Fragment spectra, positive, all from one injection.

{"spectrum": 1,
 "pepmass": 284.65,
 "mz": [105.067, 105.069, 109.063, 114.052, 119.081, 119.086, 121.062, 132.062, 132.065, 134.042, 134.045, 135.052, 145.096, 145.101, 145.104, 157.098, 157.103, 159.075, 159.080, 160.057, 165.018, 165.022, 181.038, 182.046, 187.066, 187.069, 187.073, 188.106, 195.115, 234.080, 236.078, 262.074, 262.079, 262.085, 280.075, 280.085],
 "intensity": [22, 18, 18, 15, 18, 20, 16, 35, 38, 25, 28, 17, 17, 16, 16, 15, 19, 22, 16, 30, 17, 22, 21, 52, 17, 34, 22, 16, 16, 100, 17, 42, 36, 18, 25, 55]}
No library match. No confident formula. Elutes at 16.0 min.

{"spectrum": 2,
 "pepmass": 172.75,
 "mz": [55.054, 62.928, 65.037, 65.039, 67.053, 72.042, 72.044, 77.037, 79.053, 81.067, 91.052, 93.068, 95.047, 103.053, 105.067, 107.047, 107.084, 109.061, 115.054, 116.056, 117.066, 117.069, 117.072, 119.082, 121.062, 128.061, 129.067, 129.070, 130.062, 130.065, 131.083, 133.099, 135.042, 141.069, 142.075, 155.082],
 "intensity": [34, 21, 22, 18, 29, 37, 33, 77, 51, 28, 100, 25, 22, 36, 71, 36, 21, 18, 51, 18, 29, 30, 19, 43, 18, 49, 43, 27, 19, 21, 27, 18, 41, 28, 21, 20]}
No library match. No confident formula. Elutes at 16.0 min.

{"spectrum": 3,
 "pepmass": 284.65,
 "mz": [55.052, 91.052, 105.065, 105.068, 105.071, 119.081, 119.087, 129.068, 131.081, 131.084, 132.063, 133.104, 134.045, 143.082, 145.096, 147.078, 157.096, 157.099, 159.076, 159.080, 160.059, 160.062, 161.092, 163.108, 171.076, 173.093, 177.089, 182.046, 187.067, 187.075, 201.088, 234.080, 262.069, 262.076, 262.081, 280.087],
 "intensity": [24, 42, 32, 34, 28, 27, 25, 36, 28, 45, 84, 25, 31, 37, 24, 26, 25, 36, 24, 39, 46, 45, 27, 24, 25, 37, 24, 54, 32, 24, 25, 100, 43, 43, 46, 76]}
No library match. No confident formula. Elutes at 16.0 min.

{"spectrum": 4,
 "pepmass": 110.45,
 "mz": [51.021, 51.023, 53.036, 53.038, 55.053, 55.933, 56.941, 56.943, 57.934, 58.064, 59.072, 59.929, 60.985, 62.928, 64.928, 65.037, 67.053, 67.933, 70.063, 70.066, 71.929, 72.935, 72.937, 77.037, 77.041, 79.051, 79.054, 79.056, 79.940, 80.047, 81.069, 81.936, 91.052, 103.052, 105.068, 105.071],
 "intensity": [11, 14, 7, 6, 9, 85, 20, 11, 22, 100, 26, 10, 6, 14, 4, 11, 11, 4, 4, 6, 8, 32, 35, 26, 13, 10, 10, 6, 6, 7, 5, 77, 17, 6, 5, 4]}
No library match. No confident formula. Elutes at 16.0 min.

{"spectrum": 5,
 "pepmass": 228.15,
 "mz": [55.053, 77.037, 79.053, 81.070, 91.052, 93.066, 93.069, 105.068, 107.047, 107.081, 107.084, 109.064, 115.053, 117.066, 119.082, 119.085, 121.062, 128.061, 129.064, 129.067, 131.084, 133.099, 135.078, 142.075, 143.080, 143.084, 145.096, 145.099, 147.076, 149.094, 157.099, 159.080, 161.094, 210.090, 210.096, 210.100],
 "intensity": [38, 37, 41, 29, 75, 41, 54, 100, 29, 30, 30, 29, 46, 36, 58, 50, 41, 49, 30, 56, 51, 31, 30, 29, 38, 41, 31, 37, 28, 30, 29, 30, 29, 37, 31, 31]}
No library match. No confident formula. By mass alone: 119.085 C9H11+, 81.070 C6H9+. Elutes at 16.0 min.

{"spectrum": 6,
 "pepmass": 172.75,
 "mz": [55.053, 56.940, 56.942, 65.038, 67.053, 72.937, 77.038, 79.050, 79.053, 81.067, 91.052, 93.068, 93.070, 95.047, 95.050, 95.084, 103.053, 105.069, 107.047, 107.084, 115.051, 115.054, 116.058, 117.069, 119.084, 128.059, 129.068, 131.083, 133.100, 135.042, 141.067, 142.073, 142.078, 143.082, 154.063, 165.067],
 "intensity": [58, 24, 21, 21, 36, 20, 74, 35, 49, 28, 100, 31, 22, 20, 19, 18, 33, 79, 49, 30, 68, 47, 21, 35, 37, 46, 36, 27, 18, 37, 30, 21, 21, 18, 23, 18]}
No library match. No confident formula. Elutes at 16.0 min.

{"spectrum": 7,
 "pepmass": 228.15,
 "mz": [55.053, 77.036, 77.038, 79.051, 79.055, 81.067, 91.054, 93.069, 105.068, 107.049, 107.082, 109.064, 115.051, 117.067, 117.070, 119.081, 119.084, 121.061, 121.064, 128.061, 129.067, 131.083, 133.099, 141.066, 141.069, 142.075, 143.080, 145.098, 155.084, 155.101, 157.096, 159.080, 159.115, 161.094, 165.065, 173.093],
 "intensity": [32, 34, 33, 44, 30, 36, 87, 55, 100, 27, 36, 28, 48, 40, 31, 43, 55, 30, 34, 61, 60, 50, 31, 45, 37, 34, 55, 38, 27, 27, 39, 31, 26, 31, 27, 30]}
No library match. No confident formula. By mass alone: 117.070 C9H9+, 77.038 C6H5+. Elutes at 16.0 min.

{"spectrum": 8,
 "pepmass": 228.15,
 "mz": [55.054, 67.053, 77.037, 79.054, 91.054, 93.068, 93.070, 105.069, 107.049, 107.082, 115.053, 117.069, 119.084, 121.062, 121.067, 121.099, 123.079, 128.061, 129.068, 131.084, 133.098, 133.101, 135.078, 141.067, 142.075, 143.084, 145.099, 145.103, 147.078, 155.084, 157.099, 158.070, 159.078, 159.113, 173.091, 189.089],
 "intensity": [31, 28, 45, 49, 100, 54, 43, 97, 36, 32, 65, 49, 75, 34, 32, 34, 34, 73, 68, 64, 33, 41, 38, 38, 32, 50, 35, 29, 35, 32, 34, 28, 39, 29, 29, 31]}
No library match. No confident formula. By mass alone: 105.069 C8H9+, 93.070 C7H9+, 91.054 C7H7+, 79.054 C6H7+, 55.054 C4H7+. Commonly read as 91.054 (benzyl or tropylium), though other structures fit. Elutes at 16.0 min.

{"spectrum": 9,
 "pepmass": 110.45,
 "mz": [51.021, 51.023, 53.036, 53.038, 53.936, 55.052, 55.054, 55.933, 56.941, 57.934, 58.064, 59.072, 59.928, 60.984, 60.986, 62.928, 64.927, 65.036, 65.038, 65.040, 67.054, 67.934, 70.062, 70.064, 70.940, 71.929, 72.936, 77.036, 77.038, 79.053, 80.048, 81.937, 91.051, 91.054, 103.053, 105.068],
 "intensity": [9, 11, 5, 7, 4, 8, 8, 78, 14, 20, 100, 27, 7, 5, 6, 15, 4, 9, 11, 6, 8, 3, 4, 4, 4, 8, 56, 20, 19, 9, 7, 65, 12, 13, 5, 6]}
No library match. No confident formula. Elutes at 16.0 min.

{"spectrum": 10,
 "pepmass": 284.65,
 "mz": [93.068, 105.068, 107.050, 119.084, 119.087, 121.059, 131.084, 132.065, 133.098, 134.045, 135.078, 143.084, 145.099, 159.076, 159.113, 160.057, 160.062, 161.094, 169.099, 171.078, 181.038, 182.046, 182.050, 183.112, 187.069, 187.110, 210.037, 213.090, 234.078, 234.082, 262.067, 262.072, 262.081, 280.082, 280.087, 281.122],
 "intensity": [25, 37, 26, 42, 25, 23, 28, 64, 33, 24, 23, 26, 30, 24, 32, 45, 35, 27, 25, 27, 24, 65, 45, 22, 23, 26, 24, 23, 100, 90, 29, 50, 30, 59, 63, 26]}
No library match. No confident formula. Elutes at 16.0 min.

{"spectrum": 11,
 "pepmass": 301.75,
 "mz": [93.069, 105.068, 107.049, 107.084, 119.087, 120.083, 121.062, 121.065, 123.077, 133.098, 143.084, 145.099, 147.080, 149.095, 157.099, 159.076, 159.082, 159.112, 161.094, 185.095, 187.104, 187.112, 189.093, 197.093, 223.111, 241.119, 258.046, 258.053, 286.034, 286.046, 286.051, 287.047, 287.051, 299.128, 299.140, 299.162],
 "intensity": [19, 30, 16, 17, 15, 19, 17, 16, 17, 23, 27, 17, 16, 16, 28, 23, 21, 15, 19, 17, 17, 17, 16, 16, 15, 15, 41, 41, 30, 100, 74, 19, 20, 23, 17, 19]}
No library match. No confident formula. Elutes at 16.0 min.

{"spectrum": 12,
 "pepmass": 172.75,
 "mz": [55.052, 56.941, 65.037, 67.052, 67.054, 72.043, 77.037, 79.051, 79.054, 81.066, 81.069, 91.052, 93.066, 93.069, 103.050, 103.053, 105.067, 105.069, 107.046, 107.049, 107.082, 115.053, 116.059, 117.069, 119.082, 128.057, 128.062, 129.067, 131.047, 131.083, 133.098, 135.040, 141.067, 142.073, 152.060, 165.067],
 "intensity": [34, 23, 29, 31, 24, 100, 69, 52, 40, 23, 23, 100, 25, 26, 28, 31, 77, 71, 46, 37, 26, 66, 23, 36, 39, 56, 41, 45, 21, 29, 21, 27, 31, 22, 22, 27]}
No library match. No confident formula. Elutes at 16.0 min.

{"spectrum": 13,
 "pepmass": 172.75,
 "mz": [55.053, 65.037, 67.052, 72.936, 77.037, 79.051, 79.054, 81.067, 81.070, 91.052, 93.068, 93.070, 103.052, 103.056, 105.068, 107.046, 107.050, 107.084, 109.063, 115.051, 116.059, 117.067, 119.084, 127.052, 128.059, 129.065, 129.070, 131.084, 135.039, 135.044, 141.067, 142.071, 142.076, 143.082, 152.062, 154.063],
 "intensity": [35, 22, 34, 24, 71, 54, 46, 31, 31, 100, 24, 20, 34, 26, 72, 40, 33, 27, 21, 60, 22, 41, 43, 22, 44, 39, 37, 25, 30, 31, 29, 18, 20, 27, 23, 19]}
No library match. No confident formula. Elutes at 16.0 min.

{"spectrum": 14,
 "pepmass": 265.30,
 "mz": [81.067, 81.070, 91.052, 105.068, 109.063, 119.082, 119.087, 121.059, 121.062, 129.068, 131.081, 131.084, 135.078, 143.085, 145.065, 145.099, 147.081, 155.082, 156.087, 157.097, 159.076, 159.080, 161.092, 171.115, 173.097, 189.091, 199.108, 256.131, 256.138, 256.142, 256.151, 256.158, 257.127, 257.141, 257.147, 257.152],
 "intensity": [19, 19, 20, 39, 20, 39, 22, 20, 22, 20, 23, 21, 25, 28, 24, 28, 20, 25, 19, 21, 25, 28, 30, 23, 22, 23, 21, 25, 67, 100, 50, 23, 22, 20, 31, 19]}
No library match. No confident formula. Elutes at 15.9 min.

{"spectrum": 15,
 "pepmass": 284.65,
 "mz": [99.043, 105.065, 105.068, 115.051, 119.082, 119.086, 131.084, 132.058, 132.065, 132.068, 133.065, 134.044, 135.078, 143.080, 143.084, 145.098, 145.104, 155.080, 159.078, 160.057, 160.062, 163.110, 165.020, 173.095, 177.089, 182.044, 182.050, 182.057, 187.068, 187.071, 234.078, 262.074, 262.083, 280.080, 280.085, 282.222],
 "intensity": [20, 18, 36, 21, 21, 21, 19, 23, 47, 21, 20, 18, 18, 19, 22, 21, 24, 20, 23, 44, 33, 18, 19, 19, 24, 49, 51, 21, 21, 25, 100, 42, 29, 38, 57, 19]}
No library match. No confident formula. Elutes at 16.0 min.

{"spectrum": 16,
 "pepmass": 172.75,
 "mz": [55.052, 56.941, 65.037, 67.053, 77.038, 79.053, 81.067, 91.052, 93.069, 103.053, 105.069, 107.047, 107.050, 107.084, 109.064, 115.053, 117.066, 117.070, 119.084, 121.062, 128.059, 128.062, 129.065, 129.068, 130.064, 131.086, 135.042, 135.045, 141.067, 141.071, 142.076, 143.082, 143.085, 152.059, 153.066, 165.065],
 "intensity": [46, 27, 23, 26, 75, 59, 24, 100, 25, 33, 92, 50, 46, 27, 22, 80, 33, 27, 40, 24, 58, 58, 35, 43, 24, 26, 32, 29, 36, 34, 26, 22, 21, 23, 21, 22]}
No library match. No confident formula. Elutes at 16.0 min.

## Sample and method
Study organism: Water
Material: river water passive sampler extract
Method: in-house method, reversed-phase LC-HRMS
Tags: Network
